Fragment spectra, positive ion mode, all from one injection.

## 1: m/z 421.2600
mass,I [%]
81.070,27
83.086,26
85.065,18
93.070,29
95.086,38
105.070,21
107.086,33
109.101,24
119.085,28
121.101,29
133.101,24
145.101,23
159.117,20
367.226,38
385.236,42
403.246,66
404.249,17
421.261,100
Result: Small ions: 159.117 C12H15+, 145.101 C11H13+, 133.101 C10H13+, 119.085 C9H11+, 109.101 C8H13+, 107.086 C8H11+, 105.070 C8H9+, 95.086 C7H11+, 93.070 C7H9+, 83.086 C6H11+, 81.070 C6H9+. Formula: undetermined. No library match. Retention 3.1 min.

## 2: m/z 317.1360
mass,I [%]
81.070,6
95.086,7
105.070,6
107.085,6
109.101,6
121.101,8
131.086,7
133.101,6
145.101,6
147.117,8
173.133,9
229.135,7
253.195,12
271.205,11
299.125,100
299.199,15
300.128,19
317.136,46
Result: Likely formula C16H22O5 ([M+Na]+, ion C16H22NaO5+). Confidence 0.75. Retention 3.1 min.
Peaks:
- m/z 81.070 C6H9+
- m/z 95.086 C7H11+
- m/z 105.070 C8H9+
- m/z 107.085 C8H11+
- m/z 109.101 C8H13+
- m/z 131.086 C10H11+ (loss of C6H11NaO5)
- m/z 133.101 C10H13+ (loss of C6H9NaO5)
- m/z 145.101 C11H13+ (loss of C5H9NaO5)
- m/z 147.117 C11H15+ (loss of C5H7NaO5)
- m/z 173.133 C13H17+ (loss of C3H5NaO5)
- m/z 299.125 C16H20NaO4+ (loss of H2O)
- m/z 317.136 C16H22NaO5+ (precursor)

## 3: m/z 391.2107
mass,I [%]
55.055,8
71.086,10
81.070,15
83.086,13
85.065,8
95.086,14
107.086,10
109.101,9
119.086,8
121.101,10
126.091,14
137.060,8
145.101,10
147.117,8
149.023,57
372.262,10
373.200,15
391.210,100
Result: Best ion formula, uncertain: C22H31O6+. Confidence 0.89. Retention 3.1 min.
Peaks:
- m/z 55.055 C4H7+
- m/z 71.086 C5H11+
- m/z 81.070 C6H9+
- m/z 83.086 C6H11+
- m/z 85.065 C5H9O+
- m/z 95.086 C7H11+
- m/z 107.086 C8H11+
- m/z 109.101 C8H13+
- m/z 119.086 C9H11+
- m/z 137.060 C8H9O2+
- m/z 145.101 C11H13+
- m/z 147.117 C11H15+
- m/z 149.023 C8H5O3+
- m/z 373.200 C22H29O5+ (loss of H2O)
- m/z 391.210 C22H31O6+ (precursor)

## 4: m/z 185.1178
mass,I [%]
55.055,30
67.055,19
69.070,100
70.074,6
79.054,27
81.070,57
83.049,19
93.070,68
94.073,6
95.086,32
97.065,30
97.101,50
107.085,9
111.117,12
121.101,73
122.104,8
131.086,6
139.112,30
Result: Likely formula C10H16O3 ([M+H]+, ion C10H17O3+). Confidence 0.80. Retention 3.2 min.
Peaks:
- m/z 55.055 C4H7+ (loss of C6H10O3)
- m/z 67.055 C5H7+ (loss of C5H10O3)
- m/z 69.070 C5H9+ (loss of C5H8O3)
- m/z 79.054 C6H7+ (loss of C4H10O3)
- m/z 81.070 C6H9+ (loss of C4H8O3)
- m/z 83.049 C5H7O+ (loss of C5H10O2)
- m/z 93.070 C7H9+ (loss of C3H8O3)
- m/z 95.086 C7H11+ (loss of C3H6O3)
- m/z 97.065 C6H9O+ (loss of C4H8O2)
- m/z 97.101 C7H13+ (loss of C3H4O3)
- m/z 107.085 C8H11+ (loss of C2H6O3)
- m/z 111.117 C8H15+ (loss of C2H2O3)
- m/z 131.086 C10H11+ (loss of 3 H2O)
- m/z 139.112 C9H15O+ (loss of CH2O2)
Ranked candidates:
- Sebacic acid, O=C(O)CCCCCCCCC(=O)O as [M+H-H2O]+ 18%
- oxacycloundecane-2,11-dione, O=C1CCCCCCCCC(=O)O1 as [M+H]+ 3%
- other 79%

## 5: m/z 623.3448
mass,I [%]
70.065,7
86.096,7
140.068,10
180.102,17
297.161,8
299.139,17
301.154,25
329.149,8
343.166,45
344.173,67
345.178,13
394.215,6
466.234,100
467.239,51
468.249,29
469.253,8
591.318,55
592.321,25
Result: Neutral losses: CH4O to 591.318. Small ions: 86.096 C5H12N+, 70.065 C4H8N+. Formula: undetermined. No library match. Retention 3.2 min.

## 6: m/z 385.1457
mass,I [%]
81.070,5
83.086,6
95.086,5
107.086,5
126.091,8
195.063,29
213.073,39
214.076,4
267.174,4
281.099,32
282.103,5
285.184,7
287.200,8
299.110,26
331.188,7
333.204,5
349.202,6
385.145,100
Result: Best ion formula, uncertain: C16H26NaO9+. Confidence 0.60. Retention 3.2 min.
Peaks:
- m/z 81.070 C6H9+
- m/z 83.086 C6H11+
- m/z 95.086 C7H11+
- m/z 107.086 C8H11+
- m/z 195.063 C8H12NaO4+ (loss of C8H14O5)
- m/z 213.073 C8H14NaO5+ (loss of C8H12O4)
- m/z 281.099 C12H18NaO6+ (loss of C4H8O3)
- m/z 299.110 C12H20NaO7+ (loss of C4H6O2)
- m/z 385.145 C16H26NaO9+ (precursor)

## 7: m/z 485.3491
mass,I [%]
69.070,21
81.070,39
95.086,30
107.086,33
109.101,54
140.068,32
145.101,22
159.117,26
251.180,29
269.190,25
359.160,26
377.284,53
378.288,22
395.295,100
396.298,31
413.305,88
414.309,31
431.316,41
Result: Best ion formula, uncertain: C27H49O7+. Confidence 0.59. Retention 3.2 min.
Peaks:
- m/z 69.070 C5H9+
- m/z 81.070 C6H9+
- m/z 95.086 C7H11+
- m/z 107.086 C8H11+
- m/z 109.101 C8H13+
- m/z 145.101 C11H13+
- m/z 159.117 C12H15+
- m/z 251.180 C19H23+
- m/z 395.295 C27H39O2+ (loss of H10O5)
- m/z 413.305 C27H41O3+ (loss of H8O4)
- m/z 431.316 C27H43O4+ (loss of 3 H2O)

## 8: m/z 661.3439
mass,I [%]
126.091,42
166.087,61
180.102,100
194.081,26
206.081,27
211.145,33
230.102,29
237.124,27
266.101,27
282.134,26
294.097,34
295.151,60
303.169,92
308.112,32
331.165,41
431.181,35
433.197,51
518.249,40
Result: Best ion formula, uncertain: C33H49N4O10+. Confidence 0.50. Retention 3.2 min.
Peaks:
- m/z 126.091 C7H12NO+
- m/z 166.087 C9H12NO2+
- m/z 180.102 C10H14NO2+
- m/z 194.081 C10H12NO3+
- m/z 206.081 C11H12NO3+
- m/z 211.145 C11H19N2O2+
- m/z 230.102 C10H16NO5+
- m/z 237.124 C12H17N2O3+
- m/z 282.134 C14H20NO5+
- m/z 294.097 C14H16NO6+
- m/z 295.151 C11H23N2O7+
- m/z 303.169 C17H23N2O3+
- m/z 308.112 C15H18NO6+
- m/z 331.165 C18H23N2O4+
- m/z 431.181 C22H27N2O7+
- m/z 433.197 C22H29N2O7+
- m/z 518.249 C26H36N3O8+ (loss of C7H13NO2)

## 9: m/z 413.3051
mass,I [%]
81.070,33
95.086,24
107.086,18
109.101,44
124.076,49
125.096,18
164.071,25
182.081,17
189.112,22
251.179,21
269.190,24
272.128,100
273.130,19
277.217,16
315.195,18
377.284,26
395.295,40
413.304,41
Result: Composition C27H41O3+; not identified further. Confidence 1.00. Retention 3.2 min.
Peaks:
- m/z 81.070 C6H9+
- m/z 95.086 C7H11+
- m/z 107.086 C8H11+
- m/z 109.101 C8H13+
- m/z 125.096 C8H13O+
- m/z 251.179 C19H23+ (loss of C8H18O3)
- m/z 269.190 C19H25O+ (loss of C8H16O2)
- m/z 277.217 C18H29O2+ (loss of C9H12O)
- m/z 315.195 C20H27O3+ (loss of C7H14)
- m/z 377.284 C27H37O+ (loss of 2 H2O)
- m/z 395.295 C27H39O2+ (loss of H2O)
- m/z 413.304 C27H41O3+ (precursor)
Ranked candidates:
- Calcipotriol, C=C1C(=CC=C2CCCC3(C)C2CCC3C(C)C=CC(O)C2CC2)CC(O)CC1O as [M+H]+ 11%
- CC(C)(O)CCC(O)C(C)(O)C1CCC2=C3C=CC4CC(O)C(O)CC4(C)C3CCC21C as [M+H-2H2O]+ 5%
- CC(C)(O)CC=CC(C)(O)C1CCC2(O)C3=CCC4CC(O)C(O)CC4(C)C3CCC12C as [M+H-2H2O]+ 4%
- other 80%

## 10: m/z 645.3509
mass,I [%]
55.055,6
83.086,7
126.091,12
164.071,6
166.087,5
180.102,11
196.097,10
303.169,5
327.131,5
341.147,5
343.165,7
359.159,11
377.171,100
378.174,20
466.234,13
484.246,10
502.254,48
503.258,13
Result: Likely formula C33H48N4O9 ([M+H]+, ion C33H49N4O9+). Confidence 0.75. Retention 3.2 min.
Peaks:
- m/z 55.055 C4H7+
- m/z 83.086 C6H11+
- m/z 126.091 C7H12NO+
- m/z 164.071 C9H10NO2+
- m/z 166.087 C9H12NO2+
- m/z 180.102 C10H14NO2+
- m/z 196.097 C10H14NO3+
- m/z 303.169 C17H23N2O3+
- m/z 327.131 C13H19N4O6+
- m/z 341.147 C14H21N4O6+
- m/z 343.165 C19H23N2O4+
- m/z 359.159 C19H23N2O5+
- m/z 377.171 C19H25N2O6+
- m/z 466.234 C26H32N3O5+ (loss of C7H17NO4)
- m/z 502.254 C26H36N3O7+ (loss of C7H13NO2)

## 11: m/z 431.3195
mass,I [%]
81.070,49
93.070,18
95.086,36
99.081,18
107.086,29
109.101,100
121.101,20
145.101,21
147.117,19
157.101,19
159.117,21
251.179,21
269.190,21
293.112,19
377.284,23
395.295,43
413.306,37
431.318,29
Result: Small ions: 159.117 C12H15+, 157.101 C12H13+, 147.117 C11H15+, 145.101 C11H13+, 109.101 C8H13+, 107.086 C8H11+, 95.086 C7H11+, 93.070 C7H9+, 81.070 C6H9+. Formula: undetermined. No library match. Retention 3.2 min.

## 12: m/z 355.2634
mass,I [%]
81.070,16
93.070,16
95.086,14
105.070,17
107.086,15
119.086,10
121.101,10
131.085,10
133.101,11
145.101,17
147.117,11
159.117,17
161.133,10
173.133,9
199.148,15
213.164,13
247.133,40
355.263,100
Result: Composition C24H35O2+; not identified further. Class: Steroids and steroid derivatives. Possibly formed in the source. Confidence 0.91. Retention 3.2 min.
Peaks:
- m/z 81.070 C6H9+
- m/z 93.070 C7H9+
- m/z 95.086 C7H11+
- m/z 105.070 C8H9+
- m/z 107.086 C8H11+
- m/z 119.086 C9H11+
- m/z 131.085 C10H11+
- m/z 133.101 C10H13+
- m/z 145.101 C11H13+
- m/z 147.117 C11H15+
- m/z 159.117 C12H15+ (loss of C12H20O2)
- m/z 161.133 C12H17+ (loss of C12H18O2)
- m/z 173.133 C13H17+ (loss of C11H18O2)
- m/z 199.148 C15H19+ (loss of C9H16O2)
- m/z 213.164 C16H21+ (loss of C8H14O2)
- m/z 355.263 C24H35O2+ (precursor)

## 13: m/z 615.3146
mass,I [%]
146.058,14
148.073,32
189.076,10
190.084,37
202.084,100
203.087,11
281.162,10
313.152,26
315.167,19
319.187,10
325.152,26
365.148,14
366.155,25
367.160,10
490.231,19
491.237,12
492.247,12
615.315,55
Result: Tentatively Urobilinogen, CCC1=C(C)C(Cc2[nH]c(Cc3[nH]c(CC4NC(=O)C(C)=C4CC)c(C)c3CCC(=O)O)c(CCC(=O)O)c2C)NC1=O (C33H44N4O6, [M+Na]+). Class: Tetrapyrroles and derivatives. Confidence 0.64. Retention 3.2 min.
Peaks:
- m/z 146.058 C7H9NNaO+
- m/z 148.073 C7H11NNaO+
- m/z 190.084 C9H13NNaO2+
- m/z 202.084 C10H13NNaO2+
- m/z 491.237 C28H36NaO6+ (loss of C5H8N4)
- m/z 615.315 C33H44N4NaO6+ (precursor)
Ranked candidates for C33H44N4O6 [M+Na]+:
- Urobilinogen, CCC1=C(C)C(Cc2[nH]c(Cc3[nH]c(CC4NC(=O)C(C)=C4CC)c(C)c3CCC(=O)O)c(CCC(=O)O)c2C)NC1=O 64%
- CCC1=C(C)C(Cc2[nH]c(Cc3[nH]c(CC4NC(=O)C(CC)=C4C)c(C)c3CCC(=O)O)c(CCC(=O)O)c2C)NC1=O 4%
- other 32%

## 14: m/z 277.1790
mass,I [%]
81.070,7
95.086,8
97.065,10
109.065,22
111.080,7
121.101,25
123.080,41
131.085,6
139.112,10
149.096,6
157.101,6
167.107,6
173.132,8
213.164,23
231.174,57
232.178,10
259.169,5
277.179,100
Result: Tentatively 13-Keto-8(14)-Podocarpen-18-oic acid, CC1(C(=O)O)CCCC2(C)C3CCC(=O)C=C3CCC12 (C17H24O3, [M+H]+). Confidence 0.61. Retention 3.2 min.
Peaks:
- m/z 81.070 C6H9+ (loss of C11H16O3)
- m/z 95.086 C7H11+ (loss of C10H14O3)
- m/z 97.065 C6H9O+ (loss of C11H16O2)
- m/z 109.065 C7H9O+ (loss of C10H16O2)
- m/z 111.080 C7H11O+ (loss of C10H14O2)
- m/z 123.080 C8H11O+ (loss of C9H14O2)
- m/z 131.085 C10H11+ (loss of C7H14O3)
- m/z 139.112 C9H15O+ (loss of C8H10O2)
- m/z 149.096 C10H13O+ (loss of C7H12O2)
- m/z 157.101 C12H13+ (loss of C5H12O3)
- m/z 167.107 C10H15O2+ (loss of C7H10O)
- m/z 173.132 C13H17+ (loss of C4H8O3)
- m/z 213.164 C16H21+ (loss of CH2O2 + H2O)
- m/z 231.174 C16H23O+ (loss of CH2O2)
- m/z 259.169 C17H23O2+ (loss of H2O)
- m/z 277.179 C17H25O3+ (precursor)
Ranked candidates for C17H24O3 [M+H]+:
- 13-Keto-8(14)-Podocarpen-18-oic acid, CC1(C(=O)O)CCCC2(C)C3CCC(=O)C=C3CCC12 61%
- CC1(C(=O)O)CCC2C(CCC3=CC(=O)CCC32C)C1 4%
- CC(C)=C1CC(C)(C(=O)O)C23CCCC12CC(=O)CC3 3%
- other 32%

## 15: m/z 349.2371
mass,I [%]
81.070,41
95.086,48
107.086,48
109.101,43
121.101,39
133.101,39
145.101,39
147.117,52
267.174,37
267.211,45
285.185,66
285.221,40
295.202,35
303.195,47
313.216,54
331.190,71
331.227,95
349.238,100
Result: Tentatively Alfadolone, CC12CC(=O)C3C(CCC4CC(O)CCC43C)C1CCC2C(=O)CO or a related isomer (C21H32O4, [M+H]+). Class: Steroids and steroid derivatives. Confidence 0.64. Retention 3.3 min.
Peaks:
- m/z 81.070 C6H9+
- m/z 95.086 C7H11+
- m/z 107.086 C8H11+
- m/z 109.101 C8H13+
- m/z 133.101 C10H13+
- m/z 145.101 C11H13+
- m/z 147.117 C11H15+
- m/z 267.174 C19H23O+ (loss of C2H10O3)
- m/z 267.211 C20H27+ (loss of CH6O4)
- m/z 285.185 C19H25O2+ (loss of C2H8O2)
- m/z 285.221 C20H29O+ (loss of CH2O2 + H2O)
- m/z 303.195 C19H27O3+ (loss of C2H6O)
- m/z 313.216 C21H29O2+ (loss of 2 H2O)
- m/z 331.227 C21H31O3+ (loss of H2O)
- m/z 349.238 C21H33O4+ (precursor)
Ranked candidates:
- Alfadolone, CC12CC(=O)C3C(CCC4CC(O)CCC43C)C1CCC2C(=O)CO as [M+H]+ 46%
- CC(=O)C1CCC2C3CCC4CC(O)C(O)CC4(C)C3C(=O)CC12C as [M+H]+ 7%
- CC(=O)C1(O)CCC2C3CCC4CC(O)CCC4(C)C3C(=O)CC21C as [M+H]+ 6%
- CC12CCC(O)CC1CCC1C2C(O)CC2(C)C1CCC2(O)C(=O)CO as [M+H-H2O]+ 6%
- other 35%

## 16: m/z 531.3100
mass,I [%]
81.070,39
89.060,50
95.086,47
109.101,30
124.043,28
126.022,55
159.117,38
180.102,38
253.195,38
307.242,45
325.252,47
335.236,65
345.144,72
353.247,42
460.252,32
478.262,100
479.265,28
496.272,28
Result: Best ion formula, uncertain: C26H47N2O7S+. Confidence 0.55. Retention 3.3 min.
Peaks:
- m/z 81.070 C6H9+
- m/z 95.086 C7H11+
- m/z 109.101 C8H13+
- m/z 124.043 C3H10NO2S+
- m/z 126.022 C2H8NO3S+
- m/z 159.117 C12H15+
- m/z 180.102 C10H14NO2+
- m/z 253.195 C19H25+
- m/z 325.252 C23H33O+
- m/z 460.252 C26H38NO4S+ (loss of H9NO3)
- m/z 478.262 C26H40NO5S+ (loss of 2 H2O + NH3)
- m/z 496.272 C26H42NO6S+ (loss of H2O + NH3)

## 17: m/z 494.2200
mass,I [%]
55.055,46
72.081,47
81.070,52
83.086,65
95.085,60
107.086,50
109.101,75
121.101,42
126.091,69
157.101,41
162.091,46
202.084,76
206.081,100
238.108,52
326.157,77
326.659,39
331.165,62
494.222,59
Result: Small ions: 157.101 C12H13+, 109.101 C8H13+, 107.086 C8H11+, 95.085 C7H11+, 83.086 C6H11+, 81.070 C6H9+, 72.081 C4H10N+, 55.055 C4H7+. Candidate ion formulas, none certain: C25H36NO7S+, score 0.17. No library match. Retention 3.3 min.

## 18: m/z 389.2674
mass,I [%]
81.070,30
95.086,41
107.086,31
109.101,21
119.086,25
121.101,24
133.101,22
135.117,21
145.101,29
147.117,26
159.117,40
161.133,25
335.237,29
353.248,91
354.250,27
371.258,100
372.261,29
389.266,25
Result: Composition C24H37O4+; not identified further. Class: Steroids and steroid derivatives. This scan alone may not settle the call. Confidence 0.96. Retention 3.3 min.
Peaks:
- m/z 81.070 C6H9+
- m/z 95.086 C7H11+
- m/z 107.086 C8H11+
- m/z 109.101 C8H13+
- m/z 119.086 C9H11+
- m/z 133.101 C10H13+
- m/z 135.117 C10H15+
- m/z 145.101 C11H13+
- m/z 147.117 C11H15+
- m/z 159.117 C12H15+
- m/z 161.133 C12H17+
- m/z 335.237 C24H31O+ (loss of 3 H2O)
- m/z 353.248 C24H33O2+ (loss of 2 H2O)
- m/z 371.258 C24H35O3+ (loss of H2O)
- m/z 389.266 C24H37O4+ (precursor)

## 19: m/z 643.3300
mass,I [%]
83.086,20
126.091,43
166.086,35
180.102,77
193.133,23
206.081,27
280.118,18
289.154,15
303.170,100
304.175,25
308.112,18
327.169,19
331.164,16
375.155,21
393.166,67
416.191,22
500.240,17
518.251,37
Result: Best ion formula, uncertain: C33H47N4O9+. This scan alone may not settle the call. Confidence 0.52. Retention 3.3 min.
Peaks:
- m/z 83.086 C6H11+
- m/z 126.091 C7H12NO+
- m/z 166.086 C9H12NO2+
- m/z 180.102 C10H14NO2+
- m/z 193.133 C11H17N2O+
- m/z 206.081 C11H12NO3+
- m/z 280.118 C14H18NO5+
- m/z 289.154 C16H21N2O3+
- m/z 303.170 C17H23N2O3+
- m/z 308.112 C15H18NO6+
- m/z 327.169 C19H23N2O3+
- m/z 331.164 C18H23N2O4+
- m/z 375.155 C19H23N2O6+
- m/z 393.166 C19H25N2O7+
- m/z 416.191 C19H30NO9+

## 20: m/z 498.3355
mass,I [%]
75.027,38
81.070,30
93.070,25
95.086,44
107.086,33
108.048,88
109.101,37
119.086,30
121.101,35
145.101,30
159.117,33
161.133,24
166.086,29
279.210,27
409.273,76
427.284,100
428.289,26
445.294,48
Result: Small ions: 161.133 C12H17+, 159.117 C12H15+, 145.101 C11H13+, 119.086 C9H11+, 109.101 C8H13+, 107.086 C8H11+, 95.086 C7H11+, 93.070 C7H9+, 81.070 C6H9+. Formula: undetermined. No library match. Retention 3.3 min.

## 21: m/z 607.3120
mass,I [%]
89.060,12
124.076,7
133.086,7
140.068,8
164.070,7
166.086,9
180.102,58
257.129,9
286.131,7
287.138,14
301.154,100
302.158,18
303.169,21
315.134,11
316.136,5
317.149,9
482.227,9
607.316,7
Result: Likely formula C33H42N4O7 ([M+H]+, ion C33H43N4O7+). Class: Tetrapyrroles and derivatives. Confidence 0.86. Retention 3.4 min.
Peaks:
- m/z 124.076 C7H10NO+
- m/z 164.070 C9H10NO2+
- m/z 166.086 C9H12NO2+
- m/z 180.102 C10H14NO2+
- m/z 257.129 C15H17N2O2+
- m/z 287.138 C16H19N2O3+
- m/z 301.154 C17H21N2O3+
- m/z 303.169 C17H23N2O3+
- m/z 315.134 C17H19N2O4+
- m/z 317.149 C17H21N2O4+
- m/z 482.227 C26H32N3O6+ (loss of C7H11NO)
- m/z 607.316 C33H43N4O7+ (precursor)

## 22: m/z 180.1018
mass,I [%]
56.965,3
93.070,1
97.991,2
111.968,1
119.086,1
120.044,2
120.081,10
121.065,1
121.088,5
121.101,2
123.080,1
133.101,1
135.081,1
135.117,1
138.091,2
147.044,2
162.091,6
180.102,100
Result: Likely formula C10H13NO2 ([M+H]+, ion C10H14NO2+). Confidence 0.77. Retention 3.4 min.
Peaks:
- m/z 93.070 C7H9+ (loss of C3H5NO2)
- m/z 119.086 C9H11+ (loss of CH3NO2)
- m/z 120.044 C7H6NO+ (loss of C3H8O)
- m/z 120.081 C8H10N+ (loss of C2H4O2)
- m/z 121.065 C8H9O+ (loss of C2H5NO)
- m/z 123.080 C8H11O+ (loss of C2H3NO)
- m/z 135.081 C9H11O+ (loss of CH3NO)
- m/z 138.091 C8H12NO+ (loss of C2H2O)
- m/z 162.091 C10H12NO+ (loss of H2O)
- m/z 180.102 C10H14NO2+ (precursor)

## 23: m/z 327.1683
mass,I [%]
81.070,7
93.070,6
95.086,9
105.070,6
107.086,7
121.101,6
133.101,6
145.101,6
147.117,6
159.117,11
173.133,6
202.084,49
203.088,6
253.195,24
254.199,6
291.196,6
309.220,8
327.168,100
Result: Small ions: 173.133 C13H17+, 159.117 C12H15+, 147.117 C11H15+, 145.101 C11H13+, 133.101 C10H13+, 107.086 C8H11+, 105.070 C8H9+, 95.086 C7H11+, 93.070 C7H9+, 81.070 C6H9+. Formula: undetermined. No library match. Retention 3.4 min.

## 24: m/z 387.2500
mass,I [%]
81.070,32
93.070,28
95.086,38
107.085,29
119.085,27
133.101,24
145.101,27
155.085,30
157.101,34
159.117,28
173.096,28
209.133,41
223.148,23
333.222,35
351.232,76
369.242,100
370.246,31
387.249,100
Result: Best ion formula, uncertain: C22H36NaO4+. Confidence 0.66. Retention 3.4 min.
Peaks:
- m/z 81.070 C6H9+
- m/z 93.070 C7H9+
- m/z 95.086 C7H11+
- m/z 107.085 C8H11+
- m/z 119.085 C9H11+
- m/z 133.101 C10H13+
- m/z 145.101 C11H13+
- m/z 155.085 C12H11+
- m/z 157.101 C12H13+
- m/z 159.117 C12H15+
- m/z 173.096 C12H13O+
- m/z 209.133 C16H17+ (loss of C6H19NaO4)
- m/z 369.242 C22H34NaO3+ (loss of H2O)
- m/z 387.249 C22H36NaO4+ (precursor)

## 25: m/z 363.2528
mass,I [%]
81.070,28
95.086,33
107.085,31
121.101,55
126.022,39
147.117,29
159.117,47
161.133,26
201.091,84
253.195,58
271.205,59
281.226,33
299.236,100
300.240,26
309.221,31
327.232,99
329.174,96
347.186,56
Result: Likely formula C22H34O4 ([M+H]+, ion C22H35O4+). Class: Steroids and steroid derivatives. Confidence 0.77. Retention 3.4 min.
Peaks:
- m/z 81.070 C6H9+
- m/z 95.086 C7H11+
- m/z 107.085 C8H11+
- m/z 147.117 C11H15+
- m/z 159.117 C12H15+
- m/z 161.133 C12H17+
- m/z 253.195 C19H25+ (loss of C3H10O4)
- m/z 271.205 C19H27O+ (loss of C3H8O3)
- m/z 281.226 C21H29+ (loss of CH6O4)
- m/z 299.236 C21H31O+ (loss of CH2O2 + H2O)
- m/z 309.221 C22H29O+ (loss of 3 H2O)
- m/z 327.232 C22H31O2+ (loss of 2 H2O)
Ranked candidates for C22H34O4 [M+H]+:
- CC(C(=O)O)C1CCC2C3CCC4CC(O)CCC4(C)C3C(=O)CC12C 20%
- CC1CCC2C3CCC(C(C)C(=O)O)C3(C)CC(=O)C23CCCC(C1)O3 7%
- CC1C(=O)OC2CC3C4CCC5CC(O)C(O)CC5(C)C4CCC3(C)C21 6%
- other 67%

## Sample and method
Organism or sample type: Rattus norvegicus
Acquired on: Q Exactive
Material: feces
Study: ONR RatStudy
